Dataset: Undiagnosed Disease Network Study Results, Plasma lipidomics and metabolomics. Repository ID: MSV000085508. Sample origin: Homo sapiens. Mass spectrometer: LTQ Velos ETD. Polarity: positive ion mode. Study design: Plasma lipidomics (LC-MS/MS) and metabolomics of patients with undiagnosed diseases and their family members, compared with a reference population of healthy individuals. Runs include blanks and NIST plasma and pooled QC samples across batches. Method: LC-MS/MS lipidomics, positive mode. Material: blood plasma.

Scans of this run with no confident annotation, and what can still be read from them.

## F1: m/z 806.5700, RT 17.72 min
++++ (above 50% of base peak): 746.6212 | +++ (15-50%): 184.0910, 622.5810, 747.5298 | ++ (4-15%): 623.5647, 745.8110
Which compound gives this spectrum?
Tentative composition C46H81NO8P+. A better scan would help confirm this. Much of the strong signal is not assigned to this ion.

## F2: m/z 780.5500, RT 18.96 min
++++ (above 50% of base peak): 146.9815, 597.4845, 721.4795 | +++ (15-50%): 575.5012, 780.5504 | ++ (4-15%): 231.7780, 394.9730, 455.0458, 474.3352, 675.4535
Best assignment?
Likely formula C42H80NO8P ([M+Na]+, ion C42H80NNaO8P+).
Annotated peaks: m/z 146.9815 C2H5NaO4P+ | m/z 474.3352 C25H49NO5P+ | m/z 721.4795 C39H71NaO8P+ (C3H9N lost) | m/z 780.5504 precursor

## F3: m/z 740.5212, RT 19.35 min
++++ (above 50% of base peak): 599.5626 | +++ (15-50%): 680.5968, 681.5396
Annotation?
Likely formula C41H74NO8P ([M+H]+, ion C41H75NO8P+). Likely class: Glycerophospholipids. A better scan would help confirm this.

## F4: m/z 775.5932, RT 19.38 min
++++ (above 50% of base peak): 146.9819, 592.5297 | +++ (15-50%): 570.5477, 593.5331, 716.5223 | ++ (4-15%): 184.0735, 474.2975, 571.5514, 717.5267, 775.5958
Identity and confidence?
Tentative composition C42H84N2O8P+. A better scan would help confirm this.
Annotated peaks: m/z 184.0735 C5H15NO4P+ | m/z 474.2975 C24H45NO6P+ | m/z 592.5297 C37H70NO4+ | m/z 716.5223 C39H75NO8P+ (C3H9N lost) | m/z 775.5958 precursor

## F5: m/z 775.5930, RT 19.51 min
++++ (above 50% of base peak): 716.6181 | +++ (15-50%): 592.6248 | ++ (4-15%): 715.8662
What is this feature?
Tentative composition C42H84N2O8P+. A better scan would help confirm this.

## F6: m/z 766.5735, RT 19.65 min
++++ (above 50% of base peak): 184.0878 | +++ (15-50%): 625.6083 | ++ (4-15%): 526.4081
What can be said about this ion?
Tentative composition C44H81NO7P+.

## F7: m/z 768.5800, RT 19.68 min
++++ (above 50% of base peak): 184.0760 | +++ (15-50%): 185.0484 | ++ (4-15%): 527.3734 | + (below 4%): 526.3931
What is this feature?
Tentative composition C44H81NO7P+. What was isolated is the M+2 isotope of that ion.

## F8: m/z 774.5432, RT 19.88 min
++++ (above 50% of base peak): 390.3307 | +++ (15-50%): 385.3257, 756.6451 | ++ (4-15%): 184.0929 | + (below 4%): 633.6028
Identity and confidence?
Tentative composition C45H77NO7P+. A better scan would help confirm this.

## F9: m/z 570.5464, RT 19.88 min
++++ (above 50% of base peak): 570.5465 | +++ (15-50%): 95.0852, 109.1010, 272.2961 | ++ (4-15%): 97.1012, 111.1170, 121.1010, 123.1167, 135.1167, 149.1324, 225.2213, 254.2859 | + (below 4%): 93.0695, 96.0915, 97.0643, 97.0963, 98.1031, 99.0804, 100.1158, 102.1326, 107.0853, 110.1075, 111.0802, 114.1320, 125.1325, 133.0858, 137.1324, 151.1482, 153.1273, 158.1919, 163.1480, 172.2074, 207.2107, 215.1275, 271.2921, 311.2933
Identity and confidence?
Tentative composition C35H72NO4+. A better scan would help confirm this.
Annotated peaks: m/z 93.0695 C7H9+ | m/z 95.0852 C7H11+ | m/z 97.1012 C7H13+ | m/z 107.0853 C8H11+ | m/z 109.1010 C8H13+ | m/z 111.0802 C7H11O+ | m/z 111.1170 C8H15+ | m/z 121.1010 C9H13+ | m/z 123.1167 C9H15+ | m/z 125.1325 C9H17+ | m/z 135.1167 C10H15+ | m/z 137.1324 C10H17+ | m/z 149.1324 C11H17+ | m/z 151.1482 C11H19+ | m/z 153.1273 C10H17O+ | m/z 163.1480 C12H19+ | m/z 207.2107 C15H27+ | m/z 215.1275 C11H19O4+ | m/z 225.2213 C15H29O+ | m/z 311.2933 C20H39O2+ | m/z 570.5465 precursor

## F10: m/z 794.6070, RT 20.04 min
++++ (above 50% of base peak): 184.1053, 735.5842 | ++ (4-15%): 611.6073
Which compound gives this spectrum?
Ion formula C46H85NO7P+; adduct and structure open. A better scan would help confirm this. Much of the strong signal is not assigned to this ion.

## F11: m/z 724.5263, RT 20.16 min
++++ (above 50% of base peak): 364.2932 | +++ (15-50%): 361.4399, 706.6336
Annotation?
Tentative composition C41H75NO7P+. A better scan would help confirm this. Much of the strong signal is not assigned to this ion.

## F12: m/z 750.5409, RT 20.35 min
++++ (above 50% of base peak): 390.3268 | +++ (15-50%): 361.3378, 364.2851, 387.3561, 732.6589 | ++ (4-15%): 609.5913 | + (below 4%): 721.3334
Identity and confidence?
Tentative composition C43H77NO7P+. A better scan would help confirm this.
Annotated peaks: m/z 364.2851 C22H38NO3+

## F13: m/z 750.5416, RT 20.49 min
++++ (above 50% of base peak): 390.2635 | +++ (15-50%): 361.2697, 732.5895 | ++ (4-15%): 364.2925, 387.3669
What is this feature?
Ion formula C43H77NO7P+; adduct and structure open. A better scan would help confirm this.
Annotated peaks: m/z 390.2635 C23H36NO4+

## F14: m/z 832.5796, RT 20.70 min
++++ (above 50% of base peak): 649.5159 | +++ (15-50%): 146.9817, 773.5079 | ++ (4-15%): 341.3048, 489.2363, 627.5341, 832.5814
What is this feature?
Tentatively the lipid PC 38:4 (C46H84NO8P, [M+Na]+).
Annotated peaks: m/z 146.9817 C2H5NaO4P+ | m/z 341.3048 C21H41O3+ | m/z 489.2363 C25H39NaO6P+ | m/z 773.5079 C43H75NaO8P+ (C3H9N lost) | m/z 832.5814 precursor

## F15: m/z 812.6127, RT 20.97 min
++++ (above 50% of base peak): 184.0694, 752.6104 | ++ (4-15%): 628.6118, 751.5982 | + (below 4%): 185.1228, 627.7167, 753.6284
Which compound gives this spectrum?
Tentative composition C46H87NO8P+.

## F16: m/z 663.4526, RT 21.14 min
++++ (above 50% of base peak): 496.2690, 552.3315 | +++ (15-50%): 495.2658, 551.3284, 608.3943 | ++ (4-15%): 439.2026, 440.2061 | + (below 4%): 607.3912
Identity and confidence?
[M+H]+ of C42H63O4P, probably Tris(2,4-di-tert-butylphenyl)phosphate, CC(C)(C)c1ccc(OP(=O)(Oc2ccc(C(C)(C)C)cc2C(C)(C)C)Oc2ccc(C(C)(C)C)cc2C(C)(C)C)c(C(C)(C)C)c1.
